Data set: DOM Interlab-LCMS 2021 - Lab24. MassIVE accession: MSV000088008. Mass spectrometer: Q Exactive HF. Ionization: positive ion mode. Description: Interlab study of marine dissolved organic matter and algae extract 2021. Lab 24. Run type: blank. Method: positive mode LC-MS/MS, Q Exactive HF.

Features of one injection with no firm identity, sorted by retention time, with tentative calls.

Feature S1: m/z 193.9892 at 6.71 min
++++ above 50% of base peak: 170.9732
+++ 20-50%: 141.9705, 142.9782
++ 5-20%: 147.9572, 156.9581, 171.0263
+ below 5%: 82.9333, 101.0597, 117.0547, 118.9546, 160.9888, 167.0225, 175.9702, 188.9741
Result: Reads as inorganic or metal-containing ion. (p = 0.80)

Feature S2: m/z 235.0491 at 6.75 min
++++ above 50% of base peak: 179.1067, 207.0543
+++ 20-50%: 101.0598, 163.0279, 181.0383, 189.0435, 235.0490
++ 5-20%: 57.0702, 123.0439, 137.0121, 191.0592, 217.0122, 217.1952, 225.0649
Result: Reads as metal adduct ion. (p = 0.55)

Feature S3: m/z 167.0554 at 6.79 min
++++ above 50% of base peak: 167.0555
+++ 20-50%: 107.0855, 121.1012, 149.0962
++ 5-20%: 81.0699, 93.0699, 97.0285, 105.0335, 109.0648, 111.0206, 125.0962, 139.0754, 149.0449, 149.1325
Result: Losses from the precursor: H2O to 149.0449. Low-mass fragments fit 149.0449 C5H9O5+.

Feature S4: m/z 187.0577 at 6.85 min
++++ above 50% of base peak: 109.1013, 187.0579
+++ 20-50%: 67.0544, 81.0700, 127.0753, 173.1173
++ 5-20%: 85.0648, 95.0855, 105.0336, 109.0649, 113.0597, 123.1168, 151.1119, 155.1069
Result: Tentative composition C6H12NaO5+. This spectrum alone may not be enough to confirm it. Some main peaks are unassigned, so the spectrum may be mixed.

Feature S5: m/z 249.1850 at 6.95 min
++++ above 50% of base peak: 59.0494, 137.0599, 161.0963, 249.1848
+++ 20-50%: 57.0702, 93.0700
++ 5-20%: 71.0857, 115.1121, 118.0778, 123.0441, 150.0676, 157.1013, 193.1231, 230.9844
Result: C16H25O2+; most likely C16H24O2 as [M+H]+. No structure assigned. (p = 0.86)

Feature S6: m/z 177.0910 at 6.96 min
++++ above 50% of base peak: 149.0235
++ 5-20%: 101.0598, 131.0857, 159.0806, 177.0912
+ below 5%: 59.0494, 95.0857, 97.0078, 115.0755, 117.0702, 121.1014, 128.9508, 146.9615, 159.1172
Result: The ion is C11H13O2+. Some main peaks are unassigned, so the spectrum may be mixed.

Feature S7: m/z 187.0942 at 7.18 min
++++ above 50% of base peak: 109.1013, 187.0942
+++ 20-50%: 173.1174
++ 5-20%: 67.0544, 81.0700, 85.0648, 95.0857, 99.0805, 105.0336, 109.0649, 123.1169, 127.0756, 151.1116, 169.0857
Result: No annotation.

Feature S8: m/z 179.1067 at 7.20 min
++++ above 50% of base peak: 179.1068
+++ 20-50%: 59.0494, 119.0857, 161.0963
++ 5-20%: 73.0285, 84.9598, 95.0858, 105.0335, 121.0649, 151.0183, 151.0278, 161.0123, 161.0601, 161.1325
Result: C11H15O2+; most likely C11H14O2 as [M+H]+. No structure assigned. (p = 0.90)
